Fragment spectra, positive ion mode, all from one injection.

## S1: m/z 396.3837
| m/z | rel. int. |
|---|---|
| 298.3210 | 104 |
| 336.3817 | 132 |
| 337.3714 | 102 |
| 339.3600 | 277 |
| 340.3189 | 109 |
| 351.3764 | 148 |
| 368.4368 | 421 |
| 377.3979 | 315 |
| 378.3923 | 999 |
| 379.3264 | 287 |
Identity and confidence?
Ion formula probably C25H50NO2+. A better scan would help confirm this. RT 30.6 min.

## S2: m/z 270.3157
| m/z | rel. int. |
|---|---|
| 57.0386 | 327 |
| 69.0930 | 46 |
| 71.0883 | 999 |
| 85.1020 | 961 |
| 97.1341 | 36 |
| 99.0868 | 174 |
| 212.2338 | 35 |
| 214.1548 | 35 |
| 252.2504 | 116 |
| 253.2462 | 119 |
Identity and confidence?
Composition C18H40N+; not identified further. Much of the strong signal is not assigned to this ion. RT 30.6 min.

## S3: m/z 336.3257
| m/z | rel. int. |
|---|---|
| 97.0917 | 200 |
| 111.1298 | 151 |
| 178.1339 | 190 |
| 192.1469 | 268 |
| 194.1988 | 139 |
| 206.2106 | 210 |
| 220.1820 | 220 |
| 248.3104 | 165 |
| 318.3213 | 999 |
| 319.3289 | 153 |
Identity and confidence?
Ion formula probably C22H42NO+. A better scan would help confirm this. Much of the strong signal is not assigned to this ion. RT 30.7 min.

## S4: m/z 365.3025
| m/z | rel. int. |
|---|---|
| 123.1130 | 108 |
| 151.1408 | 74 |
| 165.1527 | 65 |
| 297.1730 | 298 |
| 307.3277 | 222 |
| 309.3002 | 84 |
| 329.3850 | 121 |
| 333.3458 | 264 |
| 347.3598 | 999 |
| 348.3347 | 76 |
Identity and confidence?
Ion formula probably C23H41O3+. A better scan would help confirm this. Much of the strong signal is not assigned to this ion. RT 30.8 min.

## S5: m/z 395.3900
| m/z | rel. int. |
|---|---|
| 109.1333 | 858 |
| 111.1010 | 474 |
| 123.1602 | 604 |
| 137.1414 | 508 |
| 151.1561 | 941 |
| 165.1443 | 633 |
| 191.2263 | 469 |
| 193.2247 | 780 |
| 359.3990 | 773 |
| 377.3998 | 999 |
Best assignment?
Composition C26H51O2+; not identified further. A better scan would help confirm this. Much of the strong signal is not assigned to this ion. RT 30.8 min.

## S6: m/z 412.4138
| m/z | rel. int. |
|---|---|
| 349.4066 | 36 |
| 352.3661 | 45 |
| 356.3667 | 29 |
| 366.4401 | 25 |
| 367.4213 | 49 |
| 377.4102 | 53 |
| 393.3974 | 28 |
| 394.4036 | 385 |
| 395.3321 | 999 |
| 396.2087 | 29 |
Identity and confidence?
Ion formula probably C26H54NO2+. Much of the strong signal is not assigned to this ion. RT 30.9 min.

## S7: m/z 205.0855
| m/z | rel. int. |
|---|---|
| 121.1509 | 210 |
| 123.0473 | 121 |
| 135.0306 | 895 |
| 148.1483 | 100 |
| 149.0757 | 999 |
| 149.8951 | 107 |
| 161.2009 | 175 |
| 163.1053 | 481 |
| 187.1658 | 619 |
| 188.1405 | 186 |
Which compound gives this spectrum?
Ion formula probably C12H13O3+. A better scan would help confirm this. Much of the strong signal is not assigned to this ion. RT 30.9 min.

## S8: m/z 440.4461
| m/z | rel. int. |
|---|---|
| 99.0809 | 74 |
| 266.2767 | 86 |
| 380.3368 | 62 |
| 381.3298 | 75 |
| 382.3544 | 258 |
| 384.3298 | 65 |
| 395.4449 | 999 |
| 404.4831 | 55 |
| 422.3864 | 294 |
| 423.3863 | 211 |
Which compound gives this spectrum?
Ion formula probably C28H58NO2+. A better scan would help confirm this. RT 31.0 min.

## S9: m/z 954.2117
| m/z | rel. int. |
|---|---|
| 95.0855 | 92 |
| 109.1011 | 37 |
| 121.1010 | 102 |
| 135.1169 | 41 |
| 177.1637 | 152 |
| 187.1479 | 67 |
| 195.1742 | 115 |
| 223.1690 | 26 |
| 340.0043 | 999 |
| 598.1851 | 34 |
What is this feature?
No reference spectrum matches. No formula scored well. Small ions: 121.1010 C9H13+, 95.0855 C7H11+. RT 31.0 min.

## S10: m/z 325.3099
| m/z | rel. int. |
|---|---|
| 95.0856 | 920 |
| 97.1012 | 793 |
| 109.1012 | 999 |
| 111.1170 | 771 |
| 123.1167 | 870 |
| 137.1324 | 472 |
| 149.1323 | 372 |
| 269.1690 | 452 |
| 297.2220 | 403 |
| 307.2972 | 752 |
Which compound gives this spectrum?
Ion C21H41O2+, likely [M+H]+ of C21H40O2; structure open. RT 31.0 min.
Assigned peaks: m/z 149.1323 C11H17+ | m/z 137.1324 C10H17+ | m/z 123.1167 C9H15+ | m/z 111.1170 C8H15+ | m/z 109.1012 C8H13+ | m/z 97.1012 C7H13+ | m/z 95.0856 C7H11+

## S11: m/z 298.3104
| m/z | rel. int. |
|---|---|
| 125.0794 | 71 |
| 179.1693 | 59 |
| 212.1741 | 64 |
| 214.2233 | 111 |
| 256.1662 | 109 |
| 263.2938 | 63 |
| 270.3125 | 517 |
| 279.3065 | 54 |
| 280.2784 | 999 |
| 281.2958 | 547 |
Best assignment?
Ion formula probably C19H40NO+. RT 31.1 min.

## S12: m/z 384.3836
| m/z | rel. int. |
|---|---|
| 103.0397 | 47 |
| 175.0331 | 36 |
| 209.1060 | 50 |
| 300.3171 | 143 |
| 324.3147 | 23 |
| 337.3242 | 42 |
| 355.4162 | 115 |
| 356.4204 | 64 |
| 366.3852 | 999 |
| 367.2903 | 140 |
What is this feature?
Ion formula probably C24H50NO2+. Much of the strong signal is not assigned to this ion. RT 31.1 min.

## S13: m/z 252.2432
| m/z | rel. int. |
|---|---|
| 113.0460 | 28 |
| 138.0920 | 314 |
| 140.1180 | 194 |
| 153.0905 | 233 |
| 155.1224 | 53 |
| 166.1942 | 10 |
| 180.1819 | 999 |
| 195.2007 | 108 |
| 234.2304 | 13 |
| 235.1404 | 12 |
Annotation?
Composition C15H30N3+; not identified further. A better scan would help confirm this. Much of the strong signal is not assigned to this ion. RT 31.1 min.

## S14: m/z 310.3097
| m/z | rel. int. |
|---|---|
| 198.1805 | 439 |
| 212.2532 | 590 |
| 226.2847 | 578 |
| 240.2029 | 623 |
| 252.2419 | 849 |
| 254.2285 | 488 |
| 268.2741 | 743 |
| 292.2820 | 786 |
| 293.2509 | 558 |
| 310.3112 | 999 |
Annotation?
Ion formula probably C20H40NO+. A better scan would help confirm this. Much of the strong signal is not assigned to this ion. RT 31.1 min.

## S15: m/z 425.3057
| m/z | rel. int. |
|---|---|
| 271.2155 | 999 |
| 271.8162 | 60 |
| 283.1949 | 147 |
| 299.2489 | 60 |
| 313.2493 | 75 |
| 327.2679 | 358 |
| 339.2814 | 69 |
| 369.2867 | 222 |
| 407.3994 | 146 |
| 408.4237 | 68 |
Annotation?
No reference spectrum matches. No formula scored well. RT 31.2 min.

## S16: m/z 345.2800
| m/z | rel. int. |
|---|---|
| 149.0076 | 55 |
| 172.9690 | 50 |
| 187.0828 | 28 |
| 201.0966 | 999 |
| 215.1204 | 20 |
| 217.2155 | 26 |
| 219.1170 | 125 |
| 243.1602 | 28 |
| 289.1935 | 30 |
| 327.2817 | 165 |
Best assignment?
Ion formula probably C23H37O2+. A better scan would help confirm this. Much of the strong signal is not assigned to this ion. RT 31.2 min.

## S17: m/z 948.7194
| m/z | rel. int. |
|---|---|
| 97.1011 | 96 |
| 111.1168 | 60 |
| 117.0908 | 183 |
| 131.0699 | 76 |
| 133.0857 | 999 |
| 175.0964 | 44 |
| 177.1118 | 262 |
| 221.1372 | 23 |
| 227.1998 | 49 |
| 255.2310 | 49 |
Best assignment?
[M+NH4]+ of C48H98O16; a weak lead is CCCCCCCCCCCCCCCCCCOCCOCCOCCOCCOCCOCCOCCOCCOCCOCCOCCOCCOCCOCCOCCO or something close to it. Likely class: Organooxygen compounds. RT 31.2 min.
Structure candidates for C48H98O16 [M+NH4]+, most likely first: 62% CCCCCCCCCCCCCCCCCCOCCOCCOCCOCCOCCOCCOCCOCCOCCOCCOCCOCCOCCOCCOCCO | 38% other
Assigned peaks: m/z 255.2310 C16H31O2+ | m/z 227.1998 C14H27O2+ | m/z 177.1118 C8H17O4+ | m/z 175.0964 C8H15O4+ | m/z 133.0857 C6H13O3+ | m/z 131.0699 C6H11O3+ | m/z 117.0908 C6H13O2+ | m/z 111.1168 C8H15+ | m/z 97.1011 C7H13+

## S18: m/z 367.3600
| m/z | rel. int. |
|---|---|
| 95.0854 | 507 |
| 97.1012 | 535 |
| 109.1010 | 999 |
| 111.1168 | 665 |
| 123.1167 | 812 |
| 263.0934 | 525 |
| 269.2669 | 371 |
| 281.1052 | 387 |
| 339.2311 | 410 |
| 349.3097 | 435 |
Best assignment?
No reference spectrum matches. No formula scored well. Small ions: 123.1167 C9H15+, 111.1168 C8H15+, 109.1010 C8H13+, 97.1012 C7H13+, 95.0854 C7H11+. RT 31.2 min.

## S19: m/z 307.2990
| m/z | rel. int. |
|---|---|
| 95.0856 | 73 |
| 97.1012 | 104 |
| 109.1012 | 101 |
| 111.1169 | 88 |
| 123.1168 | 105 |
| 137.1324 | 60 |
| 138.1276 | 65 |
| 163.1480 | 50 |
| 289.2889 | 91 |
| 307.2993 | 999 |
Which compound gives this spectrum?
Composition C21H39O+; not identified further. RT 31.3 min.
Assigned peaks: m/z 307.2993 precursor | m/z 289.2889 C21H37+ loss of H2O | m/z 163.1480 C12H19+ | m/z 137.1324 C10H17+ | m/z 123.1168 C9H15+ | m/z 111.1169 C8H15+ | m/z 109.1012 C8H13+ | m/z 97.1012 C7H13+ | m/z 95.0856 C7H11+

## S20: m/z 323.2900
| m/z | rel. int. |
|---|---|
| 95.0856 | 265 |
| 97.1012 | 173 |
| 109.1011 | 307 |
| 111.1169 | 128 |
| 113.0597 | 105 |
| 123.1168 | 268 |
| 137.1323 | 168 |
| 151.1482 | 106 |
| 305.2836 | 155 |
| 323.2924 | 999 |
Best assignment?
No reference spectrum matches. No formula scored well. Small ions: 123.1168 C9H15+, 111.1169 C8H15+, 109.1011 C8H13+, 97.1012 C7H13+, 95.0856 C7H11+. RT 31.3 min.

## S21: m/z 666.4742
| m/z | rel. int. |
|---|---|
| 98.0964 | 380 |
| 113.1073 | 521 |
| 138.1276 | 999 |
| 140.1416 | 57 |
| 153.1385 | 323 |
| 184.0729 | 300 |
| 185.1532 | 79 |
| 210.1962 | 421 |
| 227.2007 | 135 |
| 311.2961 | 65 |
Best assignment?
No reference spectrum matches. No formula scored well. Small ions: 153.1385 C9H17N2+, 138.1276 C9H16N+, 113.1073 C6H13N2+, 98.0964 C6H12N+. RT 31.4 min.

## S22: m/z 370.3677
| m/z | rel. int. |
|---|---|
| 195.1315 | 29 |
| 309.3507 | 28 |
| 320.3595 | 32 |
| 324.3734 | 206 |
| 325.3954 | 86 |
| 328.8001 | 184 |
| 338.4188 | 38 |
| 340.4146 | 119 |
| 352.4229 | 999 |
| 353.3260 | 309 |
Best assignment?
Ion formula probably C23H48NO2+. Much of the strong signal is not assigned to this ion. RT 31.4 min.

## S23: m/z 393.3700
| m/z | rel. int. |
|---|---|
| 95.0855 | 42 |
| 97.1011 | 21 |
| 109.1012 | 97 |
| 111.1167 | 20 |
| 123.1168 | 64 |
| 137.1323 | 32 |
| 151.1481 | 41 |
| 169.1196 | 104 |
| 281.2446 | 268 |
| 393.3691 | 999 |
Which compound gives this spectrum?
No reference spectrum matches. No formula scored well. Small ions: 151.1481 C11H19+, 137.1323 C10H17+, 123.1168 C9H15+, 111.1167 C8H15+, 109.1012 C8H13+, 97.1011 C7H13+, 95.0855 C7H11+. RT 31.4 min.

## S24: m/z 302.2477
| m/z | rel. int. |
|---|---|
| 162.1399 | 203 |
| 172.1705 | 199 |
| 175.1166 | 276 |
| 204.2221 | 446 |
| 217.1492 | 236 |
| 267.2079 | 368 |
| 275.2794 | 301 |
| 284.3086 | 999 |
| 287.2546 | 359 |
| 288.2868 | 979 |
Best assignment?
Ion formula probably C20H32NO+. A better scan would help confirm this. RT 31.5 min.

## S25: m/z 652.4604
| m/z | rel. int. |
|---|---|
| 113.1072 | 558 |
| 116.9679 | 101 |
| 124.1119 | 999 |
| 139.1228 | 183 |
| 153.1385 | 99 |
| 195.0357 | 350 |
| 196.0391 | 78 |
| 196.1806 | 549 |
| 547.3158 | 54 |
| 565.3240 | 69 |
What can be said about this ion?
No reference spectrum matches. No formula scored well. Small ions: 153.1385 C9H17N2+, 139.1228 C8H15N2+, 124.1119 C8H14N+, 113.1072 C6H13N2+. RT 31.6 min.

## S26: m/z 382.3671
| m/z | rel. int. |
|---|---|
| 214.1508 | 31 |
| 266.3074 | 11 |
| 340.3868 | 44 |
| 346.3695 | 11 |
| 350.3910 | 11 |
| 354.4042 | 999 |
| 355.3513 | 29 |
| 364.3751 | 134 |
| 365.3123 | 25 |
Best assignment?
Ion formula probably C24H48NO2+. A better scan would help confirm this. Much of the strong signal is not assigned to this ion. RT 31.8 min.

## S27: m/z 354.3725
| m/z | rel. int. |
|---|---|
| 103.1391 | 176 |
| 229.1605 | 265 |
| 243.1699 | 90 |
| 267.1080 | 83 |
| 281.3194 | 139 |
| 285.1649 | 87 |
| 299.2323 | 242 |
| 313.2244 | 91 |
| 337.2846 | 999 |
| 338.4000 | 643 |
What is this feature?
Ion formula probably C23H48NO+. A better scan would help confirm this. Much of the strong signal is not assigned to this ion. RT 31.9 min.

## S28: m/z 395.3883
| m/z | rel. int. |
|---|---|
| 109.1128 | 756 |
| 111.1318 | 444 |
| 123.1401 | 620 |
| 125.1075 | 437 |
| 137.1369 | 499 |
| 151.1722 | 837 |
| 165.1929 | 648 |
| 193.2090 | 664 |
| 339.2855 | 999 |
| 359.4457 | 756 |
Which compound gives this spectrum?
Composition C26H51O2+; not identified further. A better scan would help confirm this. Much of the strong signal is not assigned to this ion. RT 31.9 min.

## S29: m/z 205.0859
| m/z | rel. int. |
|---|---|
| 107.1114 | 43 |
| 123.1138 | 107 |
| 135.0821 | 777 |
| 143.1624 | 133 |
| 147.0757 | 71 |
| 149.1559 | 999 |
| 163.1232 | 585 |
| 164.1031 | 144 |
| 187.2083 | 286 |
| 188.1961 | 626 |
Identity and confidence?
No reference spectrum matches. No formula scored well. RT 32.0 min.

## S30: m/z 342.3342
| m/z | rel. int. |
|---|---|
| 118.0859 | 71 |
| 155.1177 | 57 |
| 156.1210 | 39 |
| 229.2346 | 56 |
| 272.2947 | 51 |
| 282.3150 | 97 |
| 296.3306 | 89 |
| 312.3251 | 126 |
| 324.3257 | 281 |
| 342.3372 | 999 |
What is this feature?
Ion formula probably C21H44NO2+. RT 32.0 min.
Assigned peaks: m/z 342.3372 precursor | m/z 324.3257 C21H42NO+ loss of H2O | m/z 312.3251 C20H42NO+ loss of CH2O | m/z 296.3306 C20H42N+ loss of CH2O2 | m/z 282.3150 C19H40N+ loss of C2H4O2 | m/z 272.2947 C17H38NO+ loss of C4H6O | m/z 118.0859 C5H12NO2+

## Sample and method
Species: Homo sapiens
Acquired on: LTQ Orbitrap Velos
Treatment: mock infection
Time: 36 h
Material: primary human airway epithelial cells
Method: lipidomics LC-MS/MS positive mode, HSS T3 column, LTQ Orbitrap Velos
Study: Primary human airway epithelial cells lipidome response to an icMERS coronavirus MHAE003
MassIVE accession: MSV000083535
